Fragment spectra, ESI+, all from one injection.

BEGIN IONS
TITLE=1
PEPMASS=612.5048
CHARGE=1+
89.0599 100
133.0861 49
71.0859 26 C5H11+
57.0704 25 C4H9+
85.1014 16 C6H13+
177.1126 12
73.0651 9 C4H9O+
87.0441 7 C4H7O2+
227.2007 6 C14H27O2+
284.2658 6
END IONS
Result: [M+NH4]+ of C32H66O9; a weak lead is CCCCCCCCCCCCOCCOCCOCCOCCOCCOCCOCCOCCOCCCC or something close to it. Estimated probability 0.64. Eluted at 516 s.
Ranked candidates for C32H66O9 [M+NH4]+: CCCCCCCCCCCCOCCOCCOCCOCCOCCOCCOCCOCCOCCCC (64%); CCCCCCCCCCCCCCCCOCCOCCOCCOCCOCCOCCOCCOCCO (4%); none of these (32%)

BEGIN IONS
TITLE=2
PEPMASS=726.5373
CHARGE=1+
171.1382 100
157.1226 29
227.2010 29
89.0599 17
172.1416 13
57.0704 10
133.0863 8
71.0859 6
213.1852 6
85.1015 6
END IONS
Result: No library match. No confident formula. By mass alone: 171.1382 C10H19O2+, 157.1226 C9H17O2+, 89.0599 C4H9O2+, 85.1015 C6H13+, 71.0859 C5H11+, 57.0704 C4H9+. Commonly read as 89.0599 (polyethylene glycol unit), though other structures fit. Eluted at 516 s.

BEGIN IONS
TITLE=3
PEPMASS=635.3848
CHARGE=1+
89.0599 100 C4H9O2+
133.0861 49
87.0443 17 C4H7O2+
177.1125 9
131.0706 3
END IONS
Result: Likely HO-PEG14-OH, OCCOCCOCCOCCOCCOCCOCCOCCOCCOCCOCCOCCOCCOCCO or a close isomer (C28H58O15, [M+H]+). Estimated probability 0.81. Eluted at 518 s.
Ranked candidates for C28H58O15 [M+H]+: HO-PEG14-OH, OCCOCCOCCOCCOCCOCCOCCOCCOCCOCCOCCOCCOCCOCCO (42%); none of these (58%)

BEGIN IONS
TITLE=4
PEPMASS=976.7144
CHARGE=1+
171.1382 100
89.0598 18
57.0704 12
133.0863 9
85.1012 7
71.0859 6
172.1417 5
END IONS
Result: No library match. No confident formula. By mass alone: 171.1382 C10H19O2+, 89.0598 C4H9O2+, 85.1012 C6H13+, 71.0859 C5H11+, 57.0704 C4H9+. Commonly read as 89.0598 (polyethylene glycol unit), though other structures fit. Eluted at 521 s.

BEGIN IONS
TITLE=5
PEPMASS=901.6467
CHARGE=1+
311.2943 100 C20H39O2+
89.0599 27 C4H9O2+
133.0860 15
171.1382 14 C10H19O2+
227.2011 10 C14H27O2+
312.2975 9
87.0442 5 C4H7O2+
228.2041 5
172.1418 4
57.0704 3
END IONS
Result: Ion formula probably C46H93O16+. Estimated probability 0.62. Eluted at 521 s.
Ranked candidates for C46H92O16 [M+H]+: CCCCCCCCCCCCCCCCCC(=O)OCCOCCOCCOCCOCCOCCOCCOCCOCCOCCOCCOCCOCCOCCO (49%); none of these (51%)

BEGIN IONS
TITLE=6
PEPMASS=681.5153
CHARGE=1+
171.1383 100 C10H19O2+
89.0599 17 C4H9O2+
311.2945 14 C20H39O2+
57.0704 10 C4H9+
133.0861 6
85.1013 6 C6H13+
172.1414 5
71.0859 5 C5H11+
73.0288 3
END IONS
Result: [M+H]+ of C36H72O11; a weak lead is CCCCCCCCCCCCCCCCCC(=O)OCCOCCOCCOCCOCCOCCOCCOCCOCCO or something close to it. A better scan would help confirm this. Estimated probability 0.58. Eluted at 521 s.
Ranked candidates for C36H72O11 [M+H]+: CCCCCCCCCCCCCCCCCC(=O)OCCOCCOCCOCCOCCOCCOCCOCCOCCO (58%); none of these (42%)

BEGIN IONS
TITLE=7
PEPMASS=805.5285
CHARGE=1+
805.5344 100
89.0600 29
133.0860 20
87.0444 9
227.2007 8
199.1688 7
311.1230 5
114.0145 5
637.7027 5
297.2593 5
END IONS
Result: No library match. No confident formula. By mass alone: 89.0600 C4H9O2+, 87.0444 C4H7O2+. Commonly read as 89.0600 (polyethylene glycol unit), though other structures fit. Eluted at 521 s.

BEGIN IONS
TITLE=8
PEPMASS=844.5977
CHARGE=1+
311.2942 100 C20H39O2+
89.0599 25 C4H9O2+
103.0392 16 C4H7O3+
133.0861 14
171.1384 13 C10H19O2+
227.2016 12 C14H27O2+
87.0442 10 C4H7O2+
312.2978 9
228.2043 7
71.0859 6 C5H11+
END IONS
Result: [M+NH4]+ of C42H82O15; a weak lead is CCCCCCCCCCCCCCCCCC(=O)OCCOCCOCCOCCOCCOCCOCCOCCOCCOCCOCCOCC(=O)O or something close to it. Estimated probability 0.67. Eluted at 522 s.
Ranked candidates for C42H82O15 [M+NH4]+: CCCCCCCCCCCCCCCCCC(=O)OCCOCCOCCOCCOCCOCCOCCOCCOCCOCCOCCOCC(=O)O (67%); none of these (33%)

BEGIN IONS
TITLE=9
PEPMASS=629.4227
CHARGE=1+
629.4257 100 C32H62NaO10+ precursor
89.0599 30 C4H9O2+
171.1388 26 C10H19O2+
101.0600 25 C5H9O2+
133.0859 9
227.2010 7 C14H27O2+
59.0497 7 C3H7O+
69.0704 5 C5H9+
367.6864 5
235.7422 5
END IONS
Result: Likely formula C32H62O10 ([M+Na]+, ion C32H62NaO10+). A better scan would help confirm this. Estimated probability 0.85. Eluted at 522 s.
Ranked candidates for C32H62O10 [M+Na]+: CCCCCCCCCCCCCCCCCC(=O)OCCOCCOCCOCCOCCOCCOCC(=O)O (41%); none of these (59%)

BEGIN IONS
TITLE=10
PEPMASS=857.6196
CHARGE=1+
311.2943 100 C20H39O2+
89.0598 23 C4H9O2+
171.1382 18 C10H19O2+
227.2009 16 C14H27O2+
133.0861 12
312.2976 9
228.2043 7
172.1416 7
57.0704 3
87.0442 3
END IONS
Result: Ion formula probably C44H89O15+. Estimated probability 0.73. Eluted at 522 s.

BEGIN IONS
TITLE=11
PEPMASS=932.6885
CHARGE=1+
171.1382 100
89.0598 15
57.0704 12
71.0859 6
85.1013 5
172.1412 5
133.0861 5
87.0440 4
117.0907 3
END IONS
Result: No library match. No confident formula. By mass alone: 171.1382 C10H19O2+, 89.0598 C4H9O2+, 85.1013 C6H13+, 71.0859 C5H11+, 57.0704 C4H9+. Eluted at 523 s.

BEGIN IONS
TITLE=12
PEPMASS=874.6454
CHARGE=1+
311.2943 100 C20H39O2+
171.1382 82 C10H19O2+
227.2009 67 C14H27O2+
228.2043 32
89.0598 26 C4H9O2+
172.1416 26
133.0861 15
57.0704 8 C4H9+
312.2978 7
87.0443 4 C4H7O2+
END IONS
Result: Likely formula C44H88O15 ([M+NH4]+, ion C44H92NO15+). A better scan would help confirm this. Estimated probability 0.82. Eluted at 523 s.
Ranked candidates for C44H88O15 [M+NH4]+: CCCCCCCCCCCCCCCCCC(=O)OCCOCCOCCOCCOCCOCCOCCOCCOCCOCCOCCOCCOCCO (in silico) (17%); none of these (83%)

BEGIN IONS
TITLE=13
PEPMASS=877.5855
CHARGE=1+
877.5881 100 C44H86NaO15+ precursor
311.2944 82 C20H39O2+
312.2979 71
89.0598 49 C4H9O2+
313.3003 37
133.0859 26
227.2005 13 C14H27O2+
172.1420 10
590.1569 10
496.9091 8
END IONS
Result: [M+Na]+ of C44H86O15; a weak lead is CCCCCCCCCCCC(=O)OCCOCCOCCOCCOCCOCCOCCOCCOCCOCCOCCOCCOC(=O)CCCCCCC or something close to it. This ion alone may not settle the call. Estimated probability 0.69. Eluted at 523 s.

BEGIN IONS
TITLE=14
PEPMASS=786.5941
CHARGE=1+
311.2943 100 C20H39O2+
89.0598 22 C4H9O2+
133.0860 12
312.2976 9
END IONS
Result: [M+NH4]+ of C40H80O13; a weak lead is CCCCCCCCCCCCCCCCCC(=O)OCCOCCOCCOCCOCCOCCOCCOCCOCCOCCOCCO or something close to it. Estimated probability 0.68. Eluted at 524 s.
Ranked candidates for C40H80O13 [M+NH4]+: CCCCCCCCCCCCCCCCCC(=O)OCCOCCOCCOCCOCCOCCOCCOCCOCCOCCOCCO (68%); none of these (32%)

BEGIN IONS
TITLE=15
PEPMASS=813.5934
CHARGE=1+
311.2942 100 C20H39O2+
171.1381 38 C10H19O2+
227.2008 30 C14H27O2+
89.0598 23 C4H9O2+
228.2042 16
172.1415 13
133.0860 12
312.2973 10
199.1696 6 C12H23O2+
57.0704 6 C4H9+
END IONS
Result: [M+H]+ of C42H84O14; a weak lead is CCCCCCCCCCCCCCCCCC(=O)OCCOCCOCCOCCOCCOCCOCCOCCOCCOCCOCCOCCO or something close to it. Estimated probability 0.60. Eluted at 525 s.
Ranked candidates for C42H84O14 [M+H]+: CCCCCCCCCCCCCCCCCC(=O)OCCOCCOCCOCCOCCOCCOCCOCCOCCOCCOCCOCCO (60%); none of these (40%)

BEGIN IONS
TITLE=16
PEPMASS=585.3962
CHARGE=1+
585.3981 100 C30H58NaO9+ precursor
319.1366 49 C12H24NaO8+
527.3928 8 C28H56NaO7+ (loss of C2H2O2)
261.1313 5 C10H22NaO6+
109.1012 2 C8H13+
320.1398 2
171.1378 2
END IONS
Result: [M+Na]+ of C30H58O9; a weak lead is CCCCCCCCCCCCCCCCCC(=O)OCCOCCOCCOCCOCCOCC(=O)O or something close to it. Class: Carboxylic acids and derivatives. Estimated probability 0.70. Eluted at 525 s.
Ranked candidates for C30H58O9 [M+Na]+: CCCCCCCCCCCCCCCCCC(=O)OCCOCCOCCOCCOCCOCC(=O)O (70%); none of these (30%)

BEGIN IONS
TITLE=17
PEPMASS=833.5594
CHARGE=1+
833.5573 100 C42H82NaO14+ precursor
89.0598 20 C4H9O2+
311.2948 10 C20H39O2+
115.9593 6
133.0859 6
576.5193 6
91.9256 6
312.2990 5
180.9519 5
74.0731 5
END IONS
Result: [M+Na]+ of C42H82O14; a weak lead is CCCCCCCCCCCC(=O)OCCOCCOCCOCCOCCOCCOCCOCCOCCOCCOCCOC(=O)CCCCCCC or something close to it. This ion alone may not settle the call. Estimated probability 0.66. Eluted at 526 s.

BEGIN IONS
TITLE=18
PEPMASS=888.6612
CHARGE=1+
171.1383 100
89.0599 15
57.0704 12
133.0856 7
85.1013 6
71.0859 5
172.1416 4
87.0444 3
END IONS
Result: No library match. No confident formula. By mass alone: 171.1383 C10H19O2+, 89.0599 C4H9O2+, 85.1013 C6H13+, 71.0859 C5H11+, 57.0704 C4H9+. Commonly read as 89.0599 (polyethylene glycol unit), though other structures fit. Eluted at 526 s.

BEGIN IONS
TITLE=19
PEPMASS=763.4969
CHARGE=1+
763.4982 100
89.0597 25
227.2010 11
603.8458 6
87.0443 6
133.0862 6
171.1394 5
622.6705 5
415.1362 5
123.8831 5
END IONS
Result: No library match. No confident formula. By mass alone: 89.0597 C4H9O2+, 87.0443 C4H7O2+. Commonly read as 89.0597 (polyethylene glycol unit), though other structures fit. Eluted at 526 s.

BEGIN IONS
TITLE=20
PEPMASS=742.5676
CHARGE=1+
311.2944 100 C20H39O2+
89.0598 18 C4H9O2+
312.2976 11
133.0861 11
END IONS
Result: [M+NH4]+ of C38H76O12; a weak lead is CCCCCCCCCCCCCCCCCC(=O)OCCOCCOCCOCCOCCOCCOCCOCCOCCOCCO or something close to it. Estimated probability 0.69. Eluted at 527 s.
Ranked candidates for C38H76O12 [M+NH4]+: CCCCCCCCCCCCCCCCCC(=O)OCCOCCOCCOCCOCCOCCOCCOCCOCCOCCO (69%); none of these (31%)

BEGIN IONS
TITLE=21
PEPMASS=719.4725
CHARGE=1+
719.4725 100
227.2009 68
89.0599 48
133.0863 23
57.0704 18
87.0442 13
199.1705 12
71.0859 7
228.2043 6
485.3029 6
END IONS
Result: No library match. No confident formula. By mass alone: 89.0599 C4H9O2+, 87.0442 C4H7O2+, 71.0859 C5H11+, 57.0704 C4H9+. Commonly read as 89.0599 (polyethylene glycol unit), though other structures fit. Eluted at 528 s.

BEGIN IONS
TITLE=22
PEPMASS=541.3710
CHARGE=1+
541.3719 100 C28H54NaO8+ precursor
275.1104 34 C10H20NaO7+
483.3645 4 C26H52NaO6+ (loss of C2H2O2)
231.0844 3 C8H16NaO6+
217.1051 2 C8H18NaO5+
END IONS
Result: Likely CCCCCCCCCCCCCCCCCC(=O)OCCOCCOCCOCCOCC(=O)O or a close isomer (C28H54O8, [M+Na]+). Estimated probability 0.79. Eluted at 528 s.
Ranked candidates for C28H54O8 [M+Na]+: CCCCCCCCCCCCCCCCCC(=O)OCCOCCOCCOCCOCC(=O)O (79%); none of these (21%)

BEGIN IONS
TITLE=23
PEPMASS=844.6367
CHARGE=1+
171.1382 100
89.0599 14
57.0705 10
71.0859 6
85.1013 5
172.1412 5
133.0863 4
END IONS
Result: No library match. No confident formula. By mass alone: 171.1382 C10H19O2+, 89.0599 C4H9O2+, 85.1013 C6H13+, 71.0859 C5H11+, 57.0705 C4H9+. Eluted at 528 s.

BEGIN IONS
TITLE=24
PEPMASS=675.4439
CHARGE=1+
675.4463 100 C34H68KO10+ precursor
89.0598 34
227.2006 32 C14H27O2+
199.1700 29 C12H23O2+
71.0859 8 C5H11+
59.0497 7 C3H7O+
133.0860 7
87.0441 7 C4H7O2+
57.0705 6 C4H9+
607.0635 5
END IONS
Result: Likely formula C34H68O10 ([M+K]+, ion C34H68KO10+). Class: Fatty Acyls. This ion alone may not settle the call. Estimated probability 0.84. Eluted at 530 s.

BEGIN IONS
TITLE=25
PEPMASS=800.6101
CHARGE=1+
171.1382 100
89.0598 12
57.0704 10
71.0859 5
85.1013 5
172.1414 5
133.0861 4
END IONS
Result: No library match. No confident formula. By mass alone: 171.1382 C10H19O2+, 89.0598 C4H9O2+, 57.0704 C4H9+. Eluted at 531 s.

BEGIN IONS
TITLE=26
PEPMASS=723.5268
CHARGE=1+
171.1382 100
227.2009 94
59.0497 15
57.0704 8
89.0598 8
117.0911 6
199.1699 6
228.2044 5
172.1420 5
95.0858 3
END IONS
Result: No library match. Formula candidates: C38H75O12+ (92% of fragment height); C39H71N4O8+ (92% of fragment height). By mass alone: 171.1382 C10H19O2+, 117.0911 C6H13O2+, 89.0598 C4H9O2+, 59.0497 C3H7O+, 57.0704 C4H9+. Eluted at 531 s.

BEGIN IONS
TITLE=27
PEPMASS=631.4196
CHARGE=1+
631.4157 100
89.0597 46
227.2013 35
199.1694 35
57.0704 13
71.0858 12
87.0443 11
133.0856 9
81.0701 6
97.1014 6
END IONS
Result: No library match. Formula candidates: C37H59O8+ (68% of fragment height). If right, neutral C37H58O8, [M+H]+. Under C37H59O8+: fragments: 227.2013 C14H27O2+, 199.1694 C12H23O2+, 97.1014 C7H13+, 87.0443 C4H7O2+, 81.0701 C6H9+, 71.0858 C5H11+, 57.0704 C4H9+. Eluted at 532 s.

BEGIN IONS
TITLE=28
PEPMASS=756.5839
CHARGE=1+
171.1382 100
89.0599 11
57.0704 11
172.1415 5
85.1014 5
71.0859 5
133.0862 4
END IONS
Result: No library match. No confident formula. By mass alone: 171.1382 C10H19O2+, 89.0599 C4H9O2+, 85.1014 C6H13+, 57.0704 C4H9+. Eluted at 534 s.

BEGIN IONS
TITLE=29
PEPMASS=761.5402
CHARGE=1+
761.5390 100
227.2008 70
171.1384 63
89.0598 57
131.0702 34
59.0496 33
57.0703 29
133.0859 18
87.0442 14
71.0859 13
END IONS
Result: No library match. No confident formula. By mass alone: 171.1384 C10H19O2+, 131.0702 C6H11O3+, 89.0598 C4H9O2+, 87.0442 C4H7O2+, 71.0859 C5H11+, 59.0496 C3H7O+, 57.0703 C4H9+. Commonly read as 89.0598 (polyethylene glycol unit), though other structures fit. Eluted at 534 s.

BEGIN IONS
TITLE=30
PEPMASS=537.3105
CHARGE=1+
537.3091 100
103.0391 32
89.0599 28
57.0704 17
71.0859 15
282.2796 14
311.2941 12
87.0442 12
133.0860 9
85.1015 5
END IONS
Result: Ion formula probably C31H47NaO4P+. This ion alone may not settle the call. Eluted at 535 s.

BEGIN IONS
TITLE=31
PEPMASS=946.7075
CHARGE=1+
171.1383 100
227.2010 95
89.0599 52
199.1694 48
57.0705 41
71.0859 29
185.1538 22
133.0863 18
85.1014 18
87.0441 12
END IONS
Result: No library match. No confident formula. By mass alone: 171.1383 C10H19O2+, 89.0599 C4H9O2+, 87.0441 C4H7O2+, 85.1014 C6H13+, 71.0859 C5H11+, 57.0705 C4H9+. Commonly read as 89.0599 (polyethylene glycol unit), though other structures fit. Eluted at 537 s.

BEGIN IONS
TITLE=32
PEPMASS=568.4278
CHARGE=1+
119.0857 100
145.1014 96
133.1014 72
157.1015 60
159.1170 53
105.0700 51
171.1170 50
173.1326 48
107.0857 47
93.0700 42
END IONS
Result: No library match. Formula candidates: C36H59NO2P+ (100% of fragment height). By mass alone: 173.1326 C13H17+, 171.1170 C13H15+, 159.1170 C12H15+, 157.1015 C12H13+, 145.1014 C11H13+, 119.0857 C9H11+, 107.0857 C8H11+, 105.0700 C8H9+, 93.0700 C7H9+. Eluted at 539 s.

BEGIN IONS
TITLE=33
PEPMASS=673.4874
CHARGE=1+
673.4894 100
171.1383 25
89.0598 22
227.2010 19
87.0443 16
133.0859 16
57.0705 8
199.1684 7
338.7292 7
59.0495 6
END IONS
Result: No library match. Formula candidates: C37H69O10+ (67% of fragment height). If right, neutral C37H68O10, [M+H]+. Under C37H69O10+: assigned ions: 227.2010 C14H27O2+, 171.1383 C10H19O2+, 87.0443 C4H7O2+, 59.0495 C3H7O+, 57.0705 C4H9+. Eluted at 541 s.

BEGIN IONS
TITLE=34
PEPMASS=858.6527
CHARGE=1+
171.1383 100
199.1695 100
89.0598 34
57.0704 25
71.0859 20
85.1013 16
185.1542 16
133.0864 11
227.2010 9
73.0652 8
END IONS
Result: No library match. No confident formula. By mass alone: 171.1383 C10H19O2+, 89.0598 C4H9O2+, 85.1013 C6H13+, 73.0652 C4H9O+, 71.0859 C5H11+, 57.0704 C4H9+. Commonly read as 89.0598 (polyethylene glycol unit), though other structures fit. Eluted at 542 s.

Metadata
Sample origin: Homo sapiens
Mass spectrometer: Q Exactive
Sample: extract: 100% water; swab type: S1; method: C18 RP-UHPLC Q Exactive positive; material: feces
Data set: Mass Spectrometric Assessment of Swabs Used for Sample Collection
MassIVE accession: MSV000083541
